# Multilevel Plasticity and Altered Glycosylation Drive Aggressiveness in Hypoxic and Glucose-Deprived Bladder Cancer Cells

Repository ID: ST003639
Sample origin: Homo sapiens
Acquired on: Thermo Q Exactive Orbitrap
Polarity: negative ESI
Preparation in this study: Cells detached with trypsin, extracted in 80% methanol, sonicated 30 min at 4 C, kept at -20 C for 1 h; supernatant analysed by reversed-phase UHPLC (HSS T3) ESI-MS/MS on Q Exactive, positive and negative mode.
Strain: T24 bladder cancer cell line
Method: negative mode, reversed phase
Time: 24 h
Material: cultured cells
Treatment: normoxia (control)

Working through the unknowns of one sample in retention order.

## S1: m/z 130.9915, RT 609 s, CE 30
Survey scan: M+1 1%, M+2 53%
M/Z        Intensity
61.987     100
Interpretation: Reads as inorganic or metal-containing ion. Confidence 0.65.

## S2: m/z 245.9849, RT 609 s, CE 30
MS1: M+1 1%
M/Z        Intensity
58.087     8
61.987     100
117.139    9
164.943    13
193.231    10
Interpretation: Reads as inorganic or metal-containing ion. Confidence 0.65.

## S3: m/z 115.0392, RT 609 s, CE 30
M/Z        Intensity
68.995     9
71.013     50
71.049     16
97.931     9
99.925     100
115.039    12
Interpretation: The ion is C5H7O3-. The spectrum may be mixed.

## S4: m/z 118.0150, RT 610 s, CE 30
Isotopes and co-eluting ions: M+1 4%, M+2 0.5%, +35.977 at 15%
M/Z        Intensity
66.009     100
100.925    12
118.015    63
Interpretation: Ion formula probably C3H4NO4-. This scan alone may not settle the call. Much of the strong signal is not assigned to this ion.

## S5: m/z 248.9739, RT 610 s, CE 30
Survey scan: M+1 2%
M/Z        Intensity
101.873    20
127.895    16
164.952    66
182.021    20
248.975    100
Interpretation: Reads as inorganic or metal-containing ion. Confidence 0.65.

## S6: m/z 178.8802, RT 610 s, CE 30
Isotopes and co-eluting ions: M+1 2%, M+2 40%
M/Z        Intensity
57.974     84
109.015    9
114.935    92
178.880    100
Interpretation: Reads as inorganic or metal-containing ion. This scan alone may not settle the call. Confidence 0.78.

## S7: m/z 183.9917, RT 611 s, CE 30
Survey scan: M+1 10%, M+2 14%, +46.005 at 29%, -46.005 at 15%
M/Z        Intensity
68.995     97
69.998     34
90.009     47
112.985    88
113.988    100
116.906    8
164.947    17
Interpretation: The ion is C3HF6O2-. What was isolated is the M+1 isotope of that ion.

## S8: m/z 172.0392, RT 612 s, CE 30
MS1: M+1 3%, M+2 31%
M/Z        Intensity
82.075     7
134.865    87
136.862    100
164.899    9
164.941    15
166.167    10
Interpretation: Reads as inorganic or metal-containing ion. This scan alone may not settle the call. Confidence 0.78.

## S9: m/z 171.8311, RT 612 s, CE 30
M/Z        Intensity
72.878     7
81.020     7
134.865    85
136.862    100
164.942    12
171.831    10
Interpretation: Reads as inorganic or metal-containing ion. Confidence 0.65. The spectrum may be mixed.

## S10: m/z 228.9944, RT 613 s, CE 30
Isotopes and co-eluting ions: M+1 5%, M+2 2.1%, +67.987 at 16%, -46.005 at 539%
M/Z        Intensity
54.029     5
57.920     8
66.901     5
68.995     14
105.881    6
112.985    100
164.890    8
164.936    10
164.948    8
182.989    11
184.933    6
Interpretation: Ion formula probably C4H3F6O4-. This scan alone may not settle the call. Confidence 0.88.
Peak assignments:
182.989 = C3HF6O2-
112.985 = C2F3O2-
68.995 = CF3-

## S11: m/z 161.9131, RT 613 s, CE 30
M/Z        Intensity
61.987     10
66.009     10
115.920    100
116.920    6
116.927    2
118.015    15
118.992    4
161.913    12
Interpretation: Reads as inorganic or metal-containing ion. Confidence 0.80.

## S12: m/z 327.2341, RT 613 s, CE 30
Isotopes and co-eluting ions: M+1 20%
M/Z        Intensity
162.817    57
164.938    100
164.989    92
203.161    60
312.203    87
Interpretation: The ion is C22H31O2-. This scan alone may not settle the call. Much of the strong signal is not assigned to this ion.

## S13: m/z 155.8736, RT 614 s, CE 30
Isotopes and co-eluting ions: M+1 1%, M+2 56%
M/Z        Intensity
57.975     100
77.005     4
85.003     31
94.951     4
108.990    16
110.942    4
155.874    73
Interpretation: Reads as inorganic or metal-containing ion. This scan alone may not settle the call. Confidence 0.73.

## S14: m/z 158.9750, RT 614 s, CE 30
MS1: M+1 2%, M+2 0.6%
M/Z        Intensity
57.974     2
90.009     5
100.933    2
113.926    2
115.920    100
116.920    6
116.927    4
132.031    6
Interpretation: Reads as inorganic or metal-containing ion. Confidence 0.80.

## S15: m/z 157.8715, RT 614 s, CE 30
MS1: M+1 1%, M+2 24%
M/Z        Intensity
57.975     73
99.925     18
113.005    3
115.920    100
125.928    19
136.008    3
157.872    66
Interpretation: Reads as inorganic or metal-containing ion. Confidence 0.80.

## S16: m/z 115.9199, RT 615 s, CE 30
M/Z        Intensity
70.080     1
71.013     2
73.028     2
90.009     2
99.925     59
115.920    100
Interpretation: Reads as inorganic or metal-containing ion. This scan alone may not settle the call. Confidence 0.72.

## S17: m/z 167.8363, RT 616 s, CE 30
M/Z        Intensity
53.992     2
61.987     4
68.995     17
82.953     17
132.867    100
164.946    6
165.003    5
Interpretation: Reads as inorganic or metal-containing ion. Confidence 0.80.

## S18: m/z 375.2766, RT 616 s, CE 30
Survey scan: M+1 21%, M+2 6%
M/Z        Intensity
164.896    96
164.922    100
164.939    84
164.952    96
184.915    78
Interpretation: Ion formula probably C20H39O6-. Much of the strong signal is not assigned to this ion.

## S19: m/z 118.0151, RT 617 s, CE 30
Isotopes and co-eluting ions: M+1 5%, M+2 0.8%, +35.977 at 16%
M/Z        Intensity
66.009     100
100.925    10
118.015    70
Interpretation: The ion is C3H4NO4-. This scan alone may not settle the call.

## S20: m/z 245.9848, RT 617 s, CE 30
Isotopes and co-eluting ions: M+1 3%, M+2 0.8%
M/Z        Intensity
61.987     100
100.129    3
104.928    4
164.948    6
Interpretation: Reads as inorganic or metal-containing ion. Confidence 0.65.

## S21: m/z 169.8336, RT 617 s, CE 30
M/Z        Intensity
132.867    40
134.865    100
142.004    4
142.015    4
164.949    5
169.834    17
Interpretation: Reads as inorganic or metal-containing ion. Confidence 0.65.

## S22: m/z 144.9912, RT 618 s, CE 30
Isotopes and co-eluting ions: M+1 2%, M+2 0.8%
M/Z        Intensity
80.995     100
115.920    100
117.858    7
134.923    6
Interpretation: Ion formula probably C3HF4O2-. This scan alone may not settle the call. Confidence 0.74.
Peak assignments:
80.995 = C2F3-
Candidates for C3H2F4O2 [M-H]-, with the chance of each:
26% Flupropanate, O=C(O)C(F)(F)C(F)F
16% 2,3,3,3-tetrafluoropropanoic acid, O=C(O)C(F)C(F)(F)F
58% not listed

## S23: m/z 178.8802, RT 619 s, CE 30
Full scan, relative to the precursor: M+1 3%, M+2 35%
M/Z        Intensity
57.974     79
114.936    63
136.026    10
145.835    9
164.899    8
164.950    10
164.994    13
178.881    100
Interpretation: Reads as inorganic or metal-containing ion. This scan alone may not settle the call. Confidence 0.78.

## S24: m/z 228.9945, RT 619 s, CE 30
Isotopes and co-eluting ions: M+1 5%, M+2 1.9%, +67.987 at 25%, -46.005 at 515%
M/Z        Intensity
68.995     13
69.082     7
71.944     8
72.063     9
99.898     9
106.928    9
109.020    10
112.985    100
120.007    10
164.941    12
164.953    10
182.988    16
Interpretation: Ion formula probably C4H3F6O4-. This scan alone may not settle the call. Confidence 0.88.
Peak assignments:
182.988 = C3HF6O2-
112.985 = C2F3O2-
68.995 = CF3-

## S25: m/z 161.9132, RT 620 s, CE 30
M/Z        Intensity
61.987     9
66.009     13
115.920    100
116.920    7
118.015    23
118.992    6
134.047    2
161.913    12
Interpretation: Reads as inorganic or metal-containing ion. Confidence 0.80.

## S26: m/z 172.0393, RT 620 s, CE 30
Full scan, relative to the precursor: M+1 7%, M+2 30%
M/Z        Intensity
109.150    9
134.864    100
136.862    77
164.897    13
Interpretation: Reads as inorganic or metal-containing ion. This scan alone may not settle the call. Confidence 0.78.

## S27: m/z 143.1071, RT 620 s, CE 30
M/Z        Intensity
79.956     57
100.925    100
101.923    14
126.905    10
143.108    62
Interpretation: Reads as inorganic or metal-containing ion. This scan alone may not settle the call. Confidence 0.78. The spectrum may be mixed.

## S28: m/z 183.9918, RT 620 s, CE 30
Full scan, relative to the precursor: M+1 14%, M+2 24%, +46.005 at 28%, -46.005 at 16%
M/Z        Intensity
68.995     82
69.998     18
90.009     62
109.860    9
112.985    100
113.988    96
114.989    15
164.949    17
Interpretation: The ion is C3HF6O2-. What was isolated is the M+1 isotope of that ion.

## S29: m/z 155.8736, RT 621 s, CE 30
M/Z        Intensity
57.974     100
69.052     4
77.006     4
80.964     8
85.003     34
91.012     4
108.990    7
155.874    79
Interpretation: Reads as inorganic or metal-containing ion. This scan alone may not settle the call. Confidence 0.77.
